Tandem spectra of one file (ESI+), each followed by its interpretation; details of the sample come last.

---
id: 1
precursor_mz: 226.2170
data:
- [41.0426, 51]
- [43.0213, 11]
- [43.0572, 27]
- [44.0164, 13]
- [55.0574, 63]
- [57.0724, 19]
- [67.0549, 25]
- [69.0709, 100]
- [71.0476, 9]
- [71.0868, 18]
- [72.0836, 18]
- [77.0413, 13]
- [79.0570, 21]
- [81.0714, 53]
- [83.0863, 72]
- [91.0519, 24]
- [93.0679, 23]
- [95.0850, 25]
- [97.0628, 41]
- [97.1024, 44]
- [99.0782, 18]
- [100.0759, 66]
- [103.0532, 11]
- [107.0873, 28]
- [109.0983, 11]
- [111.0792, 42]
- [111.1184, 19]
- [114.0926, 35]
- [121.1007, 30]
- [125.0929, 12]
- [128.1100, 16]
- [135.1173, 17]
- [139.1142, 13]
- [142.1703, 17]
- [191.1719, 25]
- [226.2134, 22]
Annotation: Ion formula C14H28NO+; adduct and structure open. A better scan would help confirm this. Some main peaks are unassigned, so the spectrum may be mixed. Observed at 446 s.

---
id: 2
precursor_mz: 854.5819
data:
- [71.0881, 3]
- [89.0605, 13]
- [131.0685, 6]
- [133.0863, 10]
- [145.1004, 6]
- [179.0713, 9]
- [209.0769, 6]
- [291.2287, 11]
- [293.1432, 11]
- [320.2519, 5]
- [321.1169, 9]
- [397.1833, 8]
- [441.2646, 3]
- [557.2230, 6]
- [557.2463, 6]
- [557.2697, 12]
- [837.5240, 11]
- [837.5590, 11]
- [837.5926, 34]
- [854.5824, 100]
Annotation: Tentative composition C43H84NO15+. A better scan would help confirm this. Confidence 0.79. Observed at 446 s.

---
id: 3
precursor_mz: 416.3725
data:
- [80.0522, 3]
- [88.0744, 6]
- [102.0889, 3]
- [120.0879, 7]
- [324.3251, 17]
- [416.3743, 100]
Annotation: Tentative composition C24H50NO4+. Confidence 0.64. Observed at 447 s.
Ranked candidates for C24H46O4 [M+NH4]+: 0.14 Dilauroyl peroxide, CCCCCCCCCCCC(=O)OOC(=O)CCCCCCCCCCC | 0.86 none of these

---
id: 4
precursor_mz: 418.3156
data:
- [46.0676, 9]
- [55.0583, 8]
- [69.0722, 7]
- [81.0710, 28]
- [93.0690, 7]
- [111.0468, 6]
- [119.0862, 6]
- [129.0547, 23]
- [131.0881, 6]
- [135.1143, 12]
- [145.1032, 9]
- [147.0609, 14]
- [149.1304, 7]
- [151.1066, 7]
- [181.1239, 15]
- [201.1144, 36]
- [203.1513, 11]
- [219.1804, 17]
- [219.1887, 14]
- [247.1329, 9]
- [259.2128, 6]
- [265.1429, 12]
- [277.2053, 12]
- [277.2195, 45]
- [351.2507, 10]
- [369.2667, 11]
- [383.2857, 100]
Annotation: Low-mass fragments fit 151.1066 C5H15N2O3+, 119.0862 C9H11+, 81.0710 C6H9+. Observed at 447 s.

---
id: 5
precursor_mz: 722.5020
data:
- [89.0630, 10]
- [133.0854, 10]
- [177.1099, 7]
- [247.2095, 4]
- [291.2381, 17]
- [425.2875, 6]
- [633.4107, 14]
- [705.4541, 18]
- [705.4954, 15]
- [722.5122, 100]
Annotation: Tentative composition C37H72NO12+. A better scan would help confirm this. Observed at 447 s.

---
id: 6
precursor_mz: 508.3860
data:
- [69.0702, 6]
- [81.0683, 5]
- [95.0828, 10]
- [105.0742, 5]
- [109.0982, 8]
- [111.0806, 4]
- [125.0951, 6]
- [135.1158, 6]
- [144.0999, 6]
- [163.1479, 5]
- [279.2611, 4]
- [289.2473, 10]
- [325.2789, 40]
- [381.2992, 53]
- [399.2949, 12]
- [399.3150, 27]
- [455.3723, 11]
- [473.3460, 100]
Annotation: Mass differences fit H2O + NH3 to 473.3460. Low-mass fragments fit 69.0702 C5H9+. Observed at 448 s.

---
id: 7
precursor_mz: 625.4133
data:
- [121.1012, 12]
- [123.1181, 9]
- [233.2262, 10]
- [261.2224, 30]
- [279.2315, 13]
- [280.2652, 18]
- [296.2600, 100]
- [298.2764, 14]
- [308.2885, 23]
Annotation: Low-mass fragments fit 123.1181 C9H15+, 121.1012 C9H13+. Observed at 448 s.

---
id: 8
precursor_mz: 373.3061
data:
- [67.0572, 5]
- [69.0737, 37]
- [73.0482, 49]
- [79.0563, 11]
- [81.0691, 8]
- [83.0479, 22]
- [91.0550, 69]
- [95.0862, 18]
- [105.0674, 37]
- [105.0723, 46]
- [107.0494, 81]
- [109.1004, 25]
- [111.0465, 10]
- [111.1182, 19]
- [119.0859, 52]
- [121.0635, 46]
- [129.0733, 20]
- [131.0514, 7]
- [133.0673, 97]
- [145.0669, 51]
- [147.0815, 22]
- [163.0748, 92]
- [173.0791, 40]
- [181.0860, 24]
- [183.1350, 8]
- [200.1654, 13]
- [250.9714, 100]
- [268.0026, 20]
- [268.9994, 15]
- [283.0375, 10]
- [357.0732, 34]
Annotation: Low-mass fragments fit 119.0859 C9H11+, 111.1182 C8H15+, 91.0550 C7H7+. Observed at 448 s.

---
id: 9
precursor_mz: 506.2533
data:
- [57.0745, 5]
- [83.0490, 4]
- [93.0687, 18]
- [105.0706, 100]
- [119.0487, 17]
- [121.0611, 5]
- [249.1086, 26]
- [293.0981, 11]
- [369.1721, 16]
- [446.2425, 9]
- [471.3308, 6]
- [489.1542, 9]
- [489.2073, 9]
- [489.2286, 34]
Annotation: Likely formula C30H32O6 ([M+NH4]+, ion C30H36NO6+). Confidence 0.84. Observed at 449 s.
Ranked candidates for C30H32O6 [M+NH4]+: 0.11 Cc1ccc(C2OCC(C3OC(c4ccc(C)cc4)OC4COC(c5ccc(C)cc5)OC43)O2)cc1 | 0.89 none of these

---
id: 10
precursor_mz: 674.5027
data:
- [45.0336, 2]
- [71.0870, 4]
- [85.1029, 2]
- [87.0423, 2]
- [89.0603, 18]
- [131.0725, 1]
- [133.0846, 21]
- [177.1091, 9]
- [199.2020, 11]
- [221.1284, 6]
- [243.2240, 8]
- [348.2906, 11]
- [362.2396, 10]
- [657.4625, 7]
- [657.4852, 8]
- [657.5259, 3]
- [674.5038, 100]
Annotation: Tentative composition C33H72NO12+. A better scan would help confirm this. Observed at 450 s.

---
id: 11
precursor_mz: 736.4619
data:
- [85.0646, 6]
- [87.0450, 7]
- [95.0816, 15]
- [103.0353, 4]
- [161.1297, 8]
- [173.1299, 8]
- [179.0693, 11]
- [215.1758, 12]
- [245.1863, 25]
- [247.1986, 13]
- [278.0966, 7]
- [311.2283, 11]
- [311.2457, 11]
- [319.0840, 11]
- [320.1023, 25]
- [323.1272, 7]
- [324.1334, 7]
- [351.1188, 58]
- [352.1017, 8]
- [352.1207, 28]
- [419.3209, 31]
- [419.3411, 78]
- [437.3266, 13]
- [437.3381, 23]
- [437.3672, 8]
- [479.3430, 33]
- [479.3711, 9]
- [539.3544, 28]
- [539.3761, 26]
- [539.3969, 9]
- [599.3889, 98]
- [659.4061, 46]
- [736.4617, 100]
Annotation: Ion formula C40H66NO11+; adduct and structure open. A better scan would help confirm this. Confidence 0.92. Observed at 451 s.

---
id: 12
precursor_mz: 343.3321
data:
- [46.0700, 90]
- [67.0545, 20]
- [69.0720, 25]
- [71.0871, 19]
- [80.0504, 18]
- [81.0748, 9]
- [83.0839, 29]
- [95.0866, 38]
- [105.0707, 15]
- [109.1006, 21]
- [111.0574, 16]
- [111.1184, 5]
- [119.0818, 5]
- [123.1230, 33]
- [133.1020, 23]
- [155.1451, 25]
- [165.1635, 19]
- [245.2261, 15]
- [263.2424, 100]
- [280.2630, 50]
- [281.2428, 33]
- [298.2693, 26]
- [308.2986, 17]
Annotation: Low-mass fragments fit 133.1020 C10H13+, 95.0866 C7H11+, 67.0545 C5H7+. Observed at 451 s.

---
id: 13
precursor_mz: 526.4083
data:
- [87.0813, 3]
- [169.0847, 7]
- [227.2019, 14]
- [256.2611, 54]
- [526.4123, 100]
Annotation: Ranked ion formulas (unconfirmed): C30H56NO6+ (score 0.30, explains 73%). Low-mass fragments fit 87.0813 C5H11O+. Observed at 451 s.

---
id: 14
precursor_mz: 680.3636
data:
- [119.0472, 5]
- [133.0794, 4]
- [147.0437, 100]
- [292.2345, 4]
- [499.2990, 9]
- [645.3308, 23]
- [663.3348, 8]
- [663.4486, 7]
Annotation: Tentative composition C35H54NO12+. Confidence 0.59. Observed at 453 s.

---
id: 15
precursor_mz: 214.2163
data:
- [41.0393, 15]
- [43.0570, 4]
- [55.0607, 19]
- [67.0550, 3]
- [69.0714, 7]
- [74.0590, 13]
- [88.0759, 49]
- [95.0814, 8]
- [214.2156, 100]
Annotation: Likely Tridecanamide, CCCCCCCCCCCCC(N)=O or a close isomer (C13H27NO, [M+H]+). Confidence 0.70. Observed at 453 s.
Ranked candidates for C13H27NO [M+H]+: 0.70 Tridecanamide, CCCCCCCCCCCCC(N)=O | 0.30 none of these

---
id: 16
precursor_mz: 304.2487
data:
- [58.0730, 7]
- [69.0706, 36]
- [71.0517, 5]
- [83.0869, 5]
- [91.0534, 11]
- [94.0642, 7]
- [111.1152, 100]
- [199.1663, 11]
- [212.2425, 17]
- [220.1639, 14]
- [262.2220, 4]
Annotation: Ion formula C16H34NO4+; adduct and structure open. This ion alone may not settle the call. Some main peaks are unassigned, so the spectrum may be mixed. Observed at 453 s.

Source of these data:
Source given for the study: unidentified soil organisms
Instrument: TripleTOF 5600
Study design: Untargeted metabolomics of soil samples was used to study how soil metabolites change under different nitrogen deposition conditions.
Material: soil
Method: positive mode, TripleTOF 5600
Project: Nitrogen deposition soil samples
Tags: untargeted soil metabolomics
